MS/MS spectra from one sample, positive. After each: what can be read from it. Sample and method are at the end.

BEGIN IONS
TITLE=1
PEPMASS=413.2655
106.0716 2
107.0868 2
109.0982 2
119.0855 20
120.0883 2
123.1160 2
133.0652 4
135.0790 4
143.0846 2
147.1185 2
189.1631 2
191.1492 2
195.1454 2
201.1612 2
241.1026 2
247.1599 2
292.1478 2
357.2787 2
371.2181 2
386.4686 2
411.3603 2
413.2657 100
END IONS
Tentative composition C24H38NaO4+. (p = 0.54). RT 4.8 min.
Assigned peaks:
  m/z 119.0855 C9H11+
  m/z 123.1160 C9H15+
  m/z 133.0652 C9H9O+
  m/z 135.0790 C9H11O+
  m/z 143.0846 C11H11+
  m/z 189.1631 C14H21+
  m/z 371.2181 C21H32NaO4+ (C3H6 lost)
  m/z 413.2657 C24H38NaO4+ (precursor)

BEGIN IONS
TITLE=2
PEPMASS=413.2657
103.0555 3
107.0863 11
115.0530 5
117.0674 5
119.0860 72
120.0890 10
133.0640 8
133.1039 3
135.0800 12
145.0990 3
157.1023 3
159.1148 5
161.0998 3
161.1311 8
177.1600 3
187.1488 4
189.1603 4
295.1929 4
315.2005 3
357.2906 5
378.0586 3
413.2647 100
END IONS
C24H38NaO4+; most likely C24H38O4 as [M+Na]+. No structure assigned. A better scan would help confirm this. (p = 0.72). RT 4.9 min.
Assigned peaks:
  m/z 115.0530 C9H7+
  m/z 119.0860 C9H11+
  m/z 133.0640 C9H9O+
  m/z 135.0800 C9H11O+
  m/z 161.1311 C12H17+
  m/z 413.2647 C24H38NaO4+ (precursor)
Structure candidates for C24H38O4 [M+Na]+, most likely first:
  CC(CCC(=O)O)C1CCC2C3CC(=O)C4CC(O)CCC4(C)C3CCC12C 0.18
  7alpha-hydroxy-3-oxo-5beta-cholan-24-oate, CC(CCC(=O)O)C1CCC2C3C(O)CC4CC(=O)CCC4(C)C3CCC12C 0.10
  12alpha-hydroxy-3-oxo-5beta-cholan-24-oate, CC(CCC(=O)O)C1CCC2C3CCC4CC(=O)CCC4(C)C3CC(O)C12C 0.10
  other 0.62

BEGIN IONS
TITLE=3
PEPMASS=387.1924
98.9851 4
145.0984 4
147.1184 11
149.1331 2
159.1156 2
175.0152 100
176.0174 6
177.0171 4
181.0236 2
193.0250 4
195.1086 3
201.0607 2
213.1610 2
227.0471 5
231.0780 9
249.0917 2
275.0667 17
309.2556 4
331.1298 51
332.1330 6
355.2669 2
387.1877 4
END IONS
Tentative composition C19H32O6P+. (p = 0.66). RT 4.9 min.
Assigned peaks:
  m/z 175.0152 C6H8O4P+
  m/z 231.0780 C10H16O4P+ (C9H16O2 lost)
  m/z 275.0667 C11H16O6P+ (C8H16 lost)
  m/z 331.1298 C15H24O6P+ (C4H8 lost)
  m/z 387.1877 C19H32O6P+ (precursor)
Structure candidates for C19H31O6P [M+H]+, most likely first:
  CC(C)(C)c1ccc(OP2(=O)OCC(CO)(CO)CO2)c(C(C)(C)C)c1 (in silico) 0.18
  other 0.82

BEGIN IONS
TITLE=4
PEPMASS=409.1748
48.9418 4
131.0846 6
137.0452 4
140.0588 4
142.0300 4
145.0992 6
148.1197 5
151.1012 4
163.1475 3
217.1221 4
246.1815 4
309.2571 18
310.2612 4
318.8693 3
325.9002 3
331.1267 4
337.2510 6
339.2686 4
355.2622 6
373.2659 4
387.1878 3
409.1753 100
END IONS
Losses from the precursor: C6H6 to 331.1267. Low-mass fragments fit 163.1475 C12H19+, 137.0452 C5H5N4O+, 131.0846 C10H11+. RT 4.9 min.

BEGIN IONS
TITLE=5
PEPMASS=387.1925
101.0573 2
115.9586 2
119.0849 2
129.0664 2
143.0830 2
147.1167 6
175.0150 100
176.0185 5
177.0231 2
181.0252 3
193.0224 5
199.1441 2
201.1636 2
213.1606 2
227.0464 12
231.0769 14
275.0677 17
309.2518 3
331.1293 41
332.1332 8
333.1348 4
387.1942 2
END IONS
Tentative composition C19H32O6P+. (p = 0.66). RT 4.9 min.
Assigned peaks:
  m/z 147.1167 C11H15+
  m/z 175.0150 C6H8O4P+
  m/z 227.0464 C10H12O4P+ (C9H20O2 lost)
  m/z 231.0769 C10H16O4P+ (C9H16O2 lost)
  m/z 275.0677 C11H16O6P+ (C8H16 lost)
  m/z 331.1293 C15H24O6P+ (C4H8 lost)
  m/z 387.1942 C19H32O6P+ (precursor)
Structure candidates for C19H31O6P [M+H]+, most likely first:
  CC(C)(C)c1ccc(OP2(=O)OCC(CO)(CO)CO2)c(C(C)(C)C)c1 (in silico) 0.18
  other 0.82

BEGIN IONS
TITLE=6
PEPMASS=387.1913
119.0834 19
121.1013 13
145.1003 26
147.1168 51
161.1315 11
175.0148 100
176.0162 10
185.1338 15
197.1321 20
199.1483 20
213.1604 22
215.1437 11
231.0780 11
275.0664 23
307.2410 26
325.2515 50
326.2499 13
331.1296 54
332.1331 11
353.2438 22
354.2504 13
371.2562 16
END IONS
Tentative composition C21H27N2O5+. A better scan would help confirm this. RT 5.0 min.

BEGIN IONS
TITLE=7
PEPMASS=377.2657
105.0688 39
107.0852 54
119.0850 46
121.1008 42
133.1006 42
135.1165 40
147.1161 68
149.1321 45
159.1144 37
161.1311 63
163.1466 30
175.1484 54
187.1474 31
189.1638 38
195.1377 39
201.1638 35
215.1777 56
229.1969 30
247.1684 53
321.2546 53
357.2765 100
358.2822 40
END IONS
Tentative composition C23H37O4+. (p = 0.79). RT 5.5 min.
Assigned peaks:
  m/z 105.0688 C8H9+
  m/z 107.0852 C8H11+
  m/z 119.0850 C9H11+
  m/z 121.1008 C9H13+
  m/z 133.1006 C10H13+
  m/z 135.1165 C10H15+
  m/z 147.1161 C11H15+
  m/z 149.1321 C11H17+
  m/z 161.1311 C12H17+
  m/z 163.1466 C12H19+
  m/z 175.1484 C13H19+
  m/z 187.1474 C14H19+ (C9H18O4 lost)
  m/z 189.1638 C14H21+ (C9H16O4 lost)
  m/z 195.1377 C12H19O2+ (C11H18O2 lost)
  m/z 201.1638 C15H21+ (C8H16O4 lost)
  m/z 215.1777 C16H23+ (C7H14O4 lost)
  m/z 247.1684 C16H23O2+ (C7H14O2 lost)

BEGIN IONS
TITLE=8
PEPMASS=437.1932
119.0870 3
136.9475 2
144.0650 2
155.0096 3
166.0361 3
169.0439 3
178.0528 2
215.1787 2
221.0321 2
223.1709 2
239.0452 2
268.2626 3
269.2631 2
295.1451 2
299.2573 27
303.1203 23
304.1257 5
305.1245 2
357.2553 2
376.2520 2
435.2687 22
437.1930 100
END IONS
Tentative composition C24H30NaO6+. A better scan would help confirm this. RT 5.6 min.

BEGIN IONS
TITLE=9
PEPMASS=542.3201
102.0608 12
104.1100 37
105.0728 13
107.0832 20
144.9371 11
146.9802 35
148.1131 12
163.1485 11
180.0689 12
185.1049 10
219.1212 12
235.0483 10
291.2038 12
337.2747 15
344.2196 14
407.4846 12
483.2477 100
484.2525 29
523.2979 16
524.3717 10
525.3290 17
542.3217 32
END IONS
A weak lead: LPC 18:2, C26H50NO7P, [M+Na]+. RT 6.0 min.

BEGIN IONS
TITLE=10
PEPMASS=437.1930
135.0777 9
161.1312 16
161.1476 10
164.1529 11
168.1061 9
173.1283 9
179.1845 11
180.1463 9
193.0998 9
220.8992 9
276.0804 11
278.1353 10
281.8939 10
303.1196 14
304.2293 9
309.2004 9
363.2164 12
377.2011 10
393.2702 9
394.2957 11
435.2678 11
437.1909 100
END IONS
Tentative composition C24H30NaO6+. This ion alone may not settle the call. RT 6.1 min.

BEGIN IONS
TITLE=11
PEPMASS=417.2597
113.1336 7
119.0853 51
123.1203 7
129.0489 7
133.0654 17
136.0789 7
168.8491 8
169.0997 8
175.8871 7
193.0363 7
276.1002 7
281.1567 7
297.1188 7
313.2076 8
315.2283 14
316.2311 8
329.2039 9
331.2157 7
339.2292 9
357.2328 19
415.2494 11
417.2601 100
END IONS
Tentative composition C23H38NaO5+. RT 6.2 min.

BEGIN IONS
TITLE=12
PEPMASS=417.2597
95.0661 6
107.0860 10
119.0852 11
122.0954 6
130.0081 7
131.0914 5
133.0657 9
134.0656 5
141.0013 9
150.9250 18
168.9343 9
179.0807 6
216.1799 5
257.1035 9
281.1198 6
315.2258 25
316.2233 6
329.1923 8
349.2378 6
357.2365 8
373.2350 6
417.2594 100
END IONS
Low-mass fragments fit 119.0852 C9H11+. RT 6.3 min.

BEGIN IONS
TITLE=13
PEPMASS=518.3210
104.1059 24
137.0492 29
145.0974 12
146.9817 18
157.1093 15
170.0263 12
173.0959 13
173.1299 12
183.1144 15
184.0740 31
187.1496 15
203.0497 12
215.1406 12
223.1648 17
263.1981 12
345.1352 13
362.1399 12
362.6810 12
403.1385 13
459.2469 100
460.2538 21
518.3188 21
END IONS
Ion formula C24H50NNaO7P+; adduct and structure open. A better scan would help confirm this. RT 6.4 min.

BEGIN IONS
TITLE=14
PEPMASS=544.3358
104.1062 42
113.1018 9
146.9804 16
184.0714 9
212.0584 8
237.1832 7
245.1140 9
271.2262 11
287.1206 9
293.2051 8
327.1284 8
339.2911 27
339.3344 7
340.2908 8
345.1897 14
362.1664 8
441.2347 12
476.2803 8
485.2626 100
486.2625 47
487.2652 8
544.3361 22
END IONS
Probably LPC 18:1, C26H52NO7P, as [M+Na]+. (p = 0.75). RT 6.7 min.
Assigned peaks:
  m/z 104.1062 C5H14NO+
  m/z 146.9804 C2H5NaO4P+
  m/z 237.1832 C15H25O2+
  m/z 271.2262 C16H31O3+
  m/z 339.2911 C24H37N+•
  m/z 441.2347 C21H39NaO6P+ (C5H13NO lost)
  m/z 485.2626 C23H43NaO7P+ (C3H9N lost)
  m/z 544.3361 C26H52NNaO7P+ (precursor)

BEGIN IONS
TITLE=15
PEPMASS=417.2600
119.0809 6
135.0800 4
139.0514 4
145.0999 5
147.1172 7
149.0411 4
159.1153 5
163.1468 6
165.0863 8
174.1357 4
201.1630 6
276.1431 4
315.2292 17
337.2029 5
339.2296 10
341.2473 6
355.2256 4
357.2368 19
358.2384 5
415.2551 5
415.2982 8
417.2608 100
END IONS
Tentative composition C23H38NaO5+. RT 7.0 min.

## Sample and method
Sample origin: Homo sapiens
Acquired on: maXis
Preparation in this study: C18 reversed-phase LC-MS/MS, positive polarity, maXis instrument.
Material: stool
Clinical group: inflammatory bowel disease
Method: C18 LC-MS/MS, positive mode, maXis
Project: IBD Biobank Stool Samples - C18-LC-MS/MS Positive Polarity
Tags: Human, IBD, Stool
